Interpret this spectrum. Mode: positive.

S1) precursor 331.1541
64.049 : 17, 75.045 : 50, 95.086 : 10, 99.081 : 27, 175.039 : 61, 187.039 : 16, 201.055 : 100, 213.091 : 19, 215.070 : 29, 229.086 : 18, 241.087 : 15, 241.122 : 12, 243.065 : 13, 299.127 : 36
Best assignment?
Small ions: 99.081 C6H11O+, 95.086 C7H11+, 75.045 C3H7O2+. Retention time: 5.0 min.

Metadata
Organism or sample type: Euphorbiaceae
MS platform: Q-Exactive Plus
Preparation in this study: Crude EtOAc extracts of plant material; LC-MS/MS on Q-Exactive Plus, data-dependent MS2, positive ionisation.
Run details: material: plant crude extract; extract: ethyl acetate; setting: New Caledonia; method: Q-Exactive Plus, ddMS2, positive mode
Project: New Caledonian Euphorbiaceae part2
Repository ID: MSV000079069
